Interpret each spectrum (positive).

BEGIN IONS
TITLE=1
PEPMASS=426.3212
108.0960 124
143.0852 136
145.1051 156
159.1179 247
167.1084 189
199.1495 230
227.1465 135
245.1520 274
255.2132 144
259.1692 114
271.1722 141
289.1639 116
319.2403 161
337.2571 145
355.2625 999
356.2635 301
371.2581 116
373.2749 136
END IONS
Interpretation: [M+NH4]+ of C24H40O5; a weak lead is cholic acid, CC(CCC(=O)O)C1CCC2C3C(O)CC4CC(O)CCC4(C)C3CC(O)C12C or something close to it. Much of the strong signal is not assigned to this ion. Elutes at 5.6 min.

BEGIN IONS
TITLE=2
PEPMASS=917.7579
163.1514 127
177.1651 131
201.1641 111 C15H21+
205.1621 170
217.1947 227 C16H25+
219.1719 152
247.2021 142
275.2354 135 C19H31O+
279.2309 144 C18H31O2+
423.3597 566 C30H47O+
424.3650 415
425.3690 134
439.3182 182 C29H43O3+
441.3713 999 C30H49O2+
442.3700 340
443.3833 129
457.3271 112
463.1713 110
END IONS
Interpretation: Tentative composition C60H101O6+. (p = 0.66). Elutes at 7.8 min.

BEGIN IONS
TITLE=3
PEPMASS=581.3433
89.0603 81 C4H9O2+
95.0864 125 C7H11+
97.1044 120
109.1111 100
144.9321 98
145.0896 786
155.0124 122
263.0769 98
265.2537 170 C18H33O+
280.1627 101
281.0912 85
301.1346 134
339.2895 999 C21H39O3+
340.2916 302
409.3302 86 C25H45O4+
501.3799 161 C28H53O7+
503.3745 92
579.3467 145
END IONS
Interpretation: C28H54O10P+; most likely C28H53O10P as [M+H]+. No structure assigned. Likely class: Glycerophospholipids. (p = 0.80). Elutes at 8.1 min.

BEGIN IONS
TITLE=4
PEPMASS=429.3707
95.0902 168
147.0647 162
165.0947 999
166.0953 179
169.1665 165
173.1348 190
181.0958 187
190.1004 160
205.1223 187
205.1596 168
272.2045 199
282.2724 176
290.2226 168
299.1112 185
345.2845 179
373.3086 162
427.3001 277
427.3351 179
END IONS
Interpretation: Ion formula C29H49O2+; adduct and structure open. A better scan would help confirm this. Much of the strong signal is not assigned to this ion. Elutes at 9.6 min.

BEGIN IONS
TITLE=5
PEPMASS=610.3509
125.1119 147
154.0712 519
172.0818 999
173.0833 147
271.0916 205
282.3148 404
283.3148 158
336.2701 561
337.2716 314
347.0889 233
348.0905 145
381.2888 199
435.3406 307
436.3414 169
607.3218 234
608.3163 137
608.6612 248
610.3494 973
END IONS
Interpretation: No confident match or formula. Elutes at 12.1 min.

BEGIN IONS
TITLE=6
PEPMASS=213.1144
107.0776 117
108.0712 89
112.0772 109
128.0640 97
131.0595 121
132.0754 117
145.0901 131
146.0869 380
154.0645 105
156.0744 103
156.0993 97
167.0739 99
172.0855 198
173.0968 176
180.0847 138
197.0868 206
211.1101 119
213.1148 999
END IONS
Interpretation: Neutral losses: C2H6O to 167.0739. Fragments with one fitting formula: 131.0595 C8H7N2+. Elutes at 13.2 min.

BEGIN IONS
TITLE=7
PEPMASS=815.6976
90.9820 78
104.9960 74
114.1149 75
125.0040 128
168.0697 93
184.0761 999 C12H10NO+
184.1008 140
185.0797 155
216.9212 83
254.1395 69
286.9037 84
292.7955 74
322.8815 74
484.7692 77
520.9227 77
678.6005 74
815.6942 74 C47H96N2O6P+ (precursor)
815.7091 101 C47H96N2O6P+ (precursor)
END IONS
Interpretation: Likely the lipid SM 42:1;O2 (C47H95N2O6P, [M+H]+). (p = 0.75). Elutes at 13.3 min.

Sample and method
Organism or sample type: Mus musculus
Instrument: maXis
Preparation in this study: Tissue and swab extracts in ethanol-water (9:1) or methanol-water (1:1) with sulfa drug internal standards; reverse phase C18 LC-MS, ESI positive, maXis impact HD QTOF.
Sample metadata: method: extraction methanol-water (1:1); C18 positive ESI; genotype: specific pathogen free; extract: methanol-water (1:1); sex: female; health: healthy
Data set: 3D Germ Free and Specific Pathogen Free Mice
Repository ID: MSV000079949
